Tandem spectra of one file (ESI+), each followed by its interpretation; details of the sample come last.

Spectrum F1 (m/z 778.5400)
146.982 501 C2H5NaO4P+
463.223 35
573.489 282
595.471 999
719.464 580 C39H69NaO8P+ (loss of C3H9N)
778.537 337 C42H78NNaO8P+ (precursor)
Ion formula probably C42H78NNaO8P+. Class: Glycerophospholipids. (p = 0.51). Retention time: 17.6 min.

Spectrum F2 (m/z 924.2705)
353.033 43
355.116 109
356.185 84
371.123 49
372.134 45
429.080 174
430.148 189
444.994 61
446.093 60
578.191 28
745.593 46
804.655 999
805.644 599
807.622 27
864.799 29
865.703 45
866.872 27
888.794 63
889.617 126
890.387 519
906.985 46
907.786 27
Reads as siloxane background ion. This scan alone may not settle the call. (p = 0.93). Retention time: 17.7 min.

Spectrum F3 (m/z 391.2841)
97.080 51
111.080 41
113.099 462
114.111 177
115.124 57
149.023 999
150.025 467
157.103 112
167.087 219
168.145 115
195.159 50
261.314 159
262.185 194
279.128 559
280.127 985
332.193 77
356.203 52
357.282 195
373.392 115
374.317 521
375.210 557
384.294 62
Ion formula probably C24H39O4+. Some main peaks are unassigned, so the spectrum may be mixed. Retention time: 17.7 min.

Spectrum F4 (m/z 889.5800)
108.877 21
146.982 200
184.073 52
190.938 23
279.174 20
297.063 23
345.280 59 C23H37O2+
394.717 21
435.431 22
440.087 22
485.310 20
599.507 82 C39H67O4+
621.486 668 C34H70O7P+
626.696 20
629.550 97 C41H73O4+
712.260 23
743.445 23
745.479 699
804.552 999 C43H81O11P+•
860.187 22
Probably PI 38:3, C47H85O13P, as [M+H]+. This scan alone may not settle the call. (p = 0.71). Retention time: 17.8 min.

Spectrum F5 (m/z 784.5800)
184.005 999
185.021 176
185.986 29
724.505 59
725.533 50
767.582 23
Ion formula probably C44H83NO8P+. This scan alone may not settle the call. Some main peaks are unassigned, so the spectrum may be mixed. Retention time: 18.0 min.

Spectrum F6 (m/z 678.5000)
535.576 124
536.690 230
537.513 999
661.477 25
Reads as inorganic or metal-containing ion. (p = 0.80). Retention time: 18.1 min.

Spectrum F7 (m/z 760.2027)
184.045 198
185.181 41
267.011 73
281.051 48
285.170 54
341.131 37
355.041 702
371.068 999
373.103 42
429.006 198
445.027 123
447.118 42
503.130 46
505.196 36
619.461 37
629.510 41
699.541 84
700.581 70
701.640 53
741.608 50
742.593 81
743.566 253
Reads as siloxane background ion. This scan alone may not settle the call. (p = 0.93). Retention time: 18.1 min.

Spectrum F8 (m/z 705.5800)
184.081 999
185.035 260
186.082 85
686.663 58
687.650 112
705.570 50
Ion formula probably C40H82O7P+. This scan alone may not settle the call. Some main peaks are unassigned, so the spectrum may be mixed. Retention time: 18.5 min.

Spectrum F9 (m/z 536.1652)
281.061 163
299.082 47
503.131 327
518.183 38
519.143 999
Reads as siloxane background ion. This scan alone may not settle the call. (p = 0.93). Retention time: 18.8 min.

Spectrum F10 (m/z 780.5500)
146.982 549 C2H5NaO4P+
465.239 35
575.504 299 C37H67O4+
597.486 999
721.479 644 C39H71NaO8P+ (loss of C3H9N)
780.552 398 C42H80NNaO8P+ (precursor)
Likely formula C42H80NO8P ([M+Na]+, ion C42H80NNaO8P+). Class: Glycerophospholipids. (p = 0.83). Retention time: 18.9 min.

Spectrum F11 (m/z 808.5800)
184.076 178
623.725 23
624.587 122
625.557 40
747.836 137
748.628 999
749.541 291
Ion formula probably C46H83NO8P+. This scan alone may not settle the call. Some main peaks are unassigned, so the spectrum may be mixed. Retention time: 19.3 min.

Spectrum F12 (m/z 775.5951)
146.982 999
184.074 28
225.222 22
272.297 26
427.223 21
474.298 59 C24H45NO6P+
570.549 483
571.552 116
592.530 795 C37H70NO4+ (loss of C5H14NO4P)
593.534 180
716.523 278 C39H75NO8P+ (loss of C3H9N)
717.528 69
775.597 112 C42H84N2O8P+ (precursor)
Ion formula probably C42H84N2O8P+. This scan alone may not settle the call. (p = 0.80). Retention time: 19.4 min.

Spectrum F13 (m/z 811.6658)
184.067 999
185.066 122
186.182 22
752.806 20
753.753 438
Ion formula probably C47H92N2O6P+. This scan alone may not settle the call. Some main peaks are unassigned, so the spectrum may be mixed. Retention time: 19.4 min.

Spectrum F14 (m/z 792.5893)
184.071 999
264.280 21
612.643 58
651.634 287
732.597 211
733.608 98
Ion formula probably C46H83NO7P+. Retention time: 19.6 min.

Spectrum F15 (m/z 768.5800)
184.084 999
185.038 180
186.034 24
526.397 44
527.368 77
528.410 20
Ion formula probably C44H81NO7P+. The selected precursor is its M+2 isotope peak. Retention time: 19.7 min.

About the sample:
Source: Homo sapiens
Mass spectrometer: LTQ Velos ETD
Study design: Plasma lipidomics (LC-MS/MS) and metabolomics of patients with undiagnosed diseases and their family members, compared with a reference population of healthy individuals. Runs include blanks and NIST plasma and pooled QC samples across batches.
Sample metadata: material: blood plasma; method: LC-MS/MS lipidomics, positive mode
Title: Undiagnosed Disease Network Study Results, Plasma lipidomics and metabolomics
